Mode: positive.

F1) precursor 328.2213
mz:63.9124 | y:5; mz:70.0654 | y:12 | assignment:C4H8N+; mz:72.0811 | y:68 | assignment:C4H10N+; mz:86.0964 | y:43 | assignment:C5H12N+; mz:99.0917 | y:9 | assignment:C5H11N2+; mz:115.9995 | y:7; mz:116.0705 | y:100 | assignment:C5H10NO2+; mz:120.0808 | y:58 | assignment:C8H10N+; mz:173.2032 | y:6; mz:185.1648 | y:49 | assignment:C10H21N2O+; mz:213.1593 | y:9 | assignment:C11H21N2O2+; mz:226.8935 | y:11; mz:264.8723 | y:7.
Result: [M+H]+ of C16H29N3O4; a weak lead is Leu-Val-Pro, CC(C)CC(N)C(=O)NC(C(=O)N1CCCC1C(=O)O)C(C)C or something close to it. Estimated probability 0.52. Retention 2.1 min.
Possible structures for C16H29N3O4 [M+H]+ (probability): Ile-Val-Pro, CCC(C)C(N)C(=O)NC(C(=O)N1CCCC1C(=O)O)C(C)C 0.10; Val-Ile-Pro, CCC(C)C(NC(=O)C(N)C(C)C)C(=O)N1CCCC1C(=O)O 0.08; Leu-Val-Pro, CC(C)CC(N)C(=O)NC(C(=O)N1CCCC1C(=O)O)C(C)C 0.06; Val-Leu-Pro, CC(C)CC(NC(=O)C(N)C(C)C)C(=O)N1CCCC1C(=O)O 0.04; none of these 0.72

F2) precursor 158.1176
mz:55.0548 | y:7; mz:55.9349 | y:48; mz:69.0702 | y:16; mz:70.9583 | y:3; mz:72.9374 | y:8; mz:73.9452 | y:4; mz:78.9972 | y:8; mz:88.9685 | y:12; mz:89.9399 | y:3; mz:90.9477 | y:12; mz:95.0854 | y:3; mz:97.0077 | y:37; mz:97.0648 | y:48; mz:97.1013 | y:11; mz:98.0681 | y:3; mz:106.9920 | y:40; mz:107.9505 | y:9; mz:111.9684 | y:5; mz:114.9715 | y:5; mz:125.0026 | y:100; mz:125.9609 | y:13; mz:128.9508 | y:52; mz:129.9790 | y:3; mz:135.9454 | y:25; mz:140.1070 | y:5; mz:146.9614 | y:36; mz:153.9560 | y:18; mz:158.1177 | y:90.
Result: Composition C8H16NO2+; not identified further. This scan alone may not settle the call. Some main peaks are unassigned, so the spectrum may be mixed. Retention 2.0 min.

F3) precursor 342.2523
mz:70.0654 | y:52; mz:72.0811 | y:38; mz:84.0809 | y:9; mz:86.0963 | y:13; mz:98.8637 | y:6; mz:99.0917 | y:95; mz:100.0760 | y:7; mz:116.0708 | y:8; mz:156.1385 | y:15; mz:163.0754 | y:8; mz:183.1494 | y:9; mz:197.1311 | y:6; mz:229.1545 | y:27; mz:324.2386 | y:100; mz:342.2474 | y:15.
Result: Low-mass fragments fit 156.1385 C9H18NO+, 116.0708 C5H10NO2+, 100.0760 C5H10NO+, 99.0917 C5H11N2+, 86.0963 C5H12N+, 84.0809 C5H10N+, 72.0811 C4H10N+, 70.0654 C4H8N+. Possible markers: 70.0654 (proline immonium). Retention 2.8 min.

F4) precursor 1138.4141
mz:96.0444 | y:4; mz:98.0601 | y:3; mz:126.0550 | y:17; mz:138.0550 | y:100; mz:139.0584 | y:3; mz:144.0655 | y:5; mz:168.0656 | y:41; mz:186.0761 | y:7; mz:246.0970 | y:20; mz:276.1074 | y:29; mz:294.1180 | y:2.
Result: Low-mass fragments fit 168.0656 C8H10NO3+, 138.0550 C7H8NO2+, 126.0550 C6H8NO2+. Retention 2.2 min.

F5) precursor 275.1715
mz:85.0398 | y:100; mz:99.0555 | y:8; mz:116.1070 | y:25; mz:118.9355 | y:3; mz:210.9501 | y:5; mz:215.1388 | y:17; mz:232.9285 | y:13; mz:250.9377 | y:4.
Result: Candidate ion formulas, none certain: C11H23N4O4+ 0.59. If right, neutral C11H22N4O4, [M+H]+. If C11H23N4O4+: main product ions: 215.1388 C10H19N2O3+, 116.1070 C6H14NO+, 99.0555 C4H7N2O+, 85.0398 C3H5N2O+. Retention 1.4 min.

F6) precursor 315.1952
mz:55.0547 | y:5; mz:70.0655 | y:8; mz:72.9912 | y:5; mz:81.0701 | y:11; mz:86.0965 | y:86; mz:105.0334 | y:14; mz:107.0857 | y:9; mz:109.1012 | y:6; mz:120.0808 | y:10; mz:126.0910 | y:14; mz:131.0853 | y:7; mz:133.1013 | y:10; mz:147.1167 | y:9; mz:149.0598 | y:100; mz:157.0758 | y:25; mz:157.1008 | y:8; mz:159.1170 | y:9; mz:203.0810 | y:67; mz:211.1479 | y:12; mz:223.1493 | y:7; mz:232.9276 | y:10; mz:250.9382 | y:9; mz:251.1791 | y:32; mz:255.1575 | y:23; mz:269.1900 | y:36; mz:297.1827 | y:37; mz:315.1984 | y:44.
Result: Mass differences fit CH2O2 to 269.1900, CH2O2 + H2O to 251.1791. Low-mass fragments fit 159.1170 C12H15+, 157.1008 C12H13+, 147.1167 C11H15+, 133.1013 C10H13+, 131.0853 C10H11+, 126.0910 C7H12NO+, 120.0808 C8H10N+, 109.1012 C8H13+, 107.0857 C8H11+, 86.0965 C5H12N+, 81.0701 C6H9+, 70.0655 C4H8N+. Possible markers: 86.0965 (leucine or isoleucine immonium). Retention 2.9 min.

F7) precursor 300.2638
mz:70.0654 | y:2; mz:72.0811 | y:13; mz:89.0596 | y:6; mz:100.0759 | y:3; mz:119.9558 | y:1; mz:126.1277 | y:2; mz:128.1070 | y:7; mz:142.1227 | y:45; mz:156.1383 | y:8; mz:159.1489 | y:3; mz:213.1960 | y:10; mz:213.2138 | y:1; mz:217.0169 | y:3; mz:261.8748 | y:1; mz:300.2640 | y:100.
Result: Low-mass fragments fit 159.1489 C8H19N2O+, 156.1383 C9H18NO+, 142.1227 C8H16NO+, 128.1070 C7H14NO+, 100.0759 C5H10NO+, 89.0596 C4H9O2+, 72.0811 C4H10N+, 70.0654 C4H8N+. Candidate ion formulas, none certain: C16H34N3O2+ 0.23. Retention 2.1 min.

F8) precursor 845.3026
mz:60.0449 | y:3; mz:84.0445 | y:8 | assignment:C4H6NO+; mz:96.0443 | y:6 | assignment:C5H6NO+; mz:98.0599 | y:3; mz:126.0550 | y:30 | assignment:C6H8NO2+; mz:138.0550 | y:100 | assignment:C7H8NO2+; mz:139.0583 | y:4; mz:144.0655 | y:11 | assignment:C6H10NO3+; mz:168.0656 | y:34 | assignment:C8H10NO3+; mz:186.0761 | y:16 | assignment:C8H12NO4+; mz:246.0970 | y:30 | assignment:C10H16NO6+; mz:276.1074 | y:21 | assignment:C11H18NO7+.
Result: Best ion formula, uncertain: C33H53N2O23+. Class: Organooxygen compounds. Estimated probability 0.60. Retention 2.1 min.

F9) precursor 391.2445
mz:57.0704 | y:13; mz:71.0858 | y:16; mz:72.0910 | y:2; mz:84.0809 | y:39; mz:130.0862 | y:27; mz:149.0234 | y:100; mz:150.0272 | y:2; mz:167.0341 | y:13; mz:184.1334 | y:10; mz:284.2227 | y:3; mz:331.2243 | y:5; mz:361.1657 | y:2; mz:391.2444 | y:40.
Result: Low-mass fragments fit 130.0862 C6H12NO2+, 84.0809 C5H10N+, 71.0858 C5H11+, 57.0704 C4H9+. Possible markers: 84.0809 (lysine or pipecolate immonium). Retention 1.8 min.

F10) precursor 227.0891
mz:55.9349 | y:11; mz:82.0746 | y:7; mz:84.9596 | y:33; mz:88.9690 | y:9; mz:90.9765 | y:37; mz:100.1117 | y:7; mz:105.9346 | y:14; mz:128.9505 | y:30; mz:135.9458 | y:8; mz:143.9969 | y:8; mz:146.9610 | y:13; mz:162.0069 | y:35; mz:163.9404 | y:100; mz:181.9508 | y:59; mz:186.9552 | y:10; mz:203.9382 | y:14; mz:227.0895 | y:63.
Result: Reads as inorganic or metal-containing ion. Estimated probability 0.80. Retention 2.1 min.

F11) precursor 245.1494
mz:64.0524 | y:5; mz:70.0654 | y:11 | assignment:C4H8N+; mz:72.0811 | y:11 | assignment:C4H10N+; mz:86.0967 | y:7 | assignment:C5H12N+; mz:95.0860 | y:6 | assignment:C7H11+; mz:119.0055 | y:6; mz:140.1068 | y:9 | assignment:C8H14NO+; mz:158.1183 | y:6 | assignment:C8H16NO2+ (loss of C3H5NO2); mz:166.1227 | y:8 | assignment:C10H16NO+ (loss of CH5NO3); mz:184.1344 | y:10; mz:194.1176 | y:100; mz:195.1203 | y:8; mz:196.1947 | y:6; mz:206.1057 | y:6; mz:209.1288 | y:79 | assignment:C11H17N2O2+ (loss of 2 H2O); mz:227.1396 | y:35 | assignment:C11H19N2O3+ (loss of H2O); mz:245.1481 | y:18 | assignment:precursor.
Result: C11H21N2O4+; most likely C11H20N2O4 as [M+H]+. No structure assigned. Estimated probability 0.90. Retention 2.7 min.

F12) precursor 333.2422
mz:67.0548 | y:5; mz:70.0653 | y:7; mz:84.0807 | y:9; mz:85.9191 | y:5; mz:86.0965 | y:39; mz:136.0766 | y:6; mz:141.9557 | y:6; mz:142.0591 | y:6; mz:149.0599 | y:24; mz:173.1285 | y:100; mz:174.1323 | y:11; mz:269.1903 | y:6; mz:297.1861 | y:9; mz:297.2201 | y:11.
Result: Mass differences fit 2 H2O to 297.2201. Low-mass fragments fit 86.0965 C5H12N+, 84.0807 C5H10N+, 70.0653 C4H8N+. Possible markers: 86.0965 (leucine or isoleucine immonium). Retention 2.6 min.

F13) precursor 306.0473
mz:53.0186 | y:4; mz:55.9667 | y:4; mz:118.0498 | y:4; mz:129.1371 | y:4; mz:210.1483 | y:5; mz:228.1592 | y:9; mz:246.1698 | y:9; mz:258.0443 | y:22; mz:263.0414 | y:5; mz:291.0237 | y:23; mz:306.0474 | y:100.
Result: Mass differences fit HNCO to 263.0414, CH4S to 258.0443. Low-mass fragments fit 118.0498 C4H8NO3+. Retention 2.3 min.

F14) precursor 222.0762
mz:58.0657 | y:11 | assignment:C3H8N+; mz:90.9767 | y:3; mz:91.0542 | y:2; mz:119.0493 | y:9 | assignment:C8H7O+; mz:124.0755 | y:2; mz:162.0551 | y:100 | assignment:C9H8NO2+ (loss of C2H4O2); mz:163.0392 | y:4 | assignment:C9H7O3+ (loss of C2H5NO); mz:163.0588 | y:3; mz:163.0769 | y:2; mz:175.0271 | y:2; mz:176.9813 | y:16; mz:178.1223 | y:7; mz:190.0501 | y:12 | assignment:C10H8NO3+ (loss of CH4O); mz:198.0017 | y:3; mz:199.9968 | y:17.
Result: Best ion formula, uncertain: C11H12NO4+. Estimated probability 0.81. Retention 2.7 min.
Possible structures for C11H11NO4 [M+H]+ (probability): Methyl 5-hydroxyoxindole-3-acetate, COC(=O)CC1C(=O)Nc2ccc(O)cc21 0.11; none of these 0.89

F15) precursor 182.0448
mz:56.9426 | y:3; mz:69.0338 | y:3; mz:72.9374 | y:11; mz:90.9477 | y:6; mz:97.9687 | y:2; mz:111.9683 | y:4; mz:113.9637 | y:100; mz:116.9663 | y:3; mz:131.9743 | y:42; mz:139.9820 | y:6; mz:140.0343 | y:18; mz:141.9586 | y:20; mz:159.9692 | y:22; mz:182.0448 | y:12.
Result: Best ion formula, uncertain: C8H8NO4+. This spectrum alone may not be enough to confirm it. Some main peaks are unassigned, so the spectrum may be mixed. Retention 2.0 min.

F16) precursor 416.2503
mz:67.0600 | y:3; mz:70.0655 | y:8 | assignment:C4H8N+; mz:72.0811 | y:6 | assignment:C4H10N+; mz:86.0965 | y:100 | assignment:C5H12N+; mz:141.0660 | y:8 | assignment:C6H9N2O2+; mz:146.8142 | y:3; mz:155.0821 | y:5 | assignment:C7H11N2O2+; mz:159.0770 | y:14 | assignment:C6H11N2O3+; mz:187.0709 | y:31 | assignment:C7H11N2O4+; mz:272.1590 | y:6; mz:300.1545 | y:23 | assignment:C13H22N3O5+.
Result: Best ion formula, uncertain: C18H34N5O6+. Estimated probability 0.66. Retention 1.2 min.

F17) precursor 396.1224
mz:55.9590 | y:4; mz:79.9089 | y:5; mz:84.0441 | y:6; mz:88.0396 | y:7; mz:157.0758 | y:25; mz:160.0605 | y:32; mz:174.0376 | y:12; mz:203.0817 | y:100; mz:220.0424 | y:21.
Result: Candidate ion formulas, none certain: C17H22N3O6S+ 0.82. If right, neutral C17H21N3O6S, [M+H]+. If C17H22N3O6S+: peaks explained: 220.0424 C11H10NO2S+, 203.0817 C11H11N2O2+, 174.0376 C10H8NS+, 160.0605 C6H10NO4+, 157.0758 C10H9N2+, 88.0396 C3H6NO2+, 84.0441 C4H6NO+. Retention 1.9 min.

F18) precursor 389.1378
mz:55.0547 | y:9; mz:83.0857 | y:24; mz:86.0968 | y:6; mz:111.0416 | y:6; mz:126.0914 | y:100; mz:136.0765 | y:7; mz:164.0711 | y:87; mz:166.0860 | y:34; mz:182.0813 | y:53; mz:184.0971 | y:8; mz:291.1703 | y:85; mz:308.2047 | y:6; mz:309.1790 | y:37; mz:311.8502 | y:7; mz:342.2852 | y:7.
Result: Low-mass fragments fit 126.0914 C7H12NO+, 86.0968 C5H12N+, 83.0857 C6H11+, 55.0547 C4H7+. Candidate ion formulas, none certain: C16H25N2O7S+ 0.21. Retention 2.1 min.

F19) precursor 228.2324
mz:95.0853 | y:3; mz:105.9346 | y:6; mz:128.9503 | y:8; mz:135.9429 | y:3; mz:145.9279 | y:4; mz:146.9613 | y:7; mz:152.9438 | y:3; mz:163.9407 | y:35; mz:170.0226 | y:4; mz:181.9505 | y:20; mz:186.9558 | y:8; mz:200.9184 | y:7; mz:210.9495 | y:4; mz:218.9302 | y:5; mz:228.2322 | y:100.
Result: Reads as inorganic or metal-containing ion. Estimated probability 0.80. Retention 1.5 min.

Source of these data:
Sample origin: Mus musculus
Instrument: Q Exactive
Preparation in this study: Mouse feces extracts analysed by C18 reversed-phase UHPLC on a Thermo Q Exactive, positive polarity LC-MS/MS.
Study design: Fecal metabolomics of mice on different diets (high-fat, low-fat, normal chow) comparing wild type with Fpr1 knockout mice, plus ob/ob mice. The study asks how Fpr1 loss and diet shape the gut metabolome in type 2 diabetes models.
Genotype: wild type
Material: feces
Medium: low-fat diet
Data set: SEED - Fpr1
Keywords: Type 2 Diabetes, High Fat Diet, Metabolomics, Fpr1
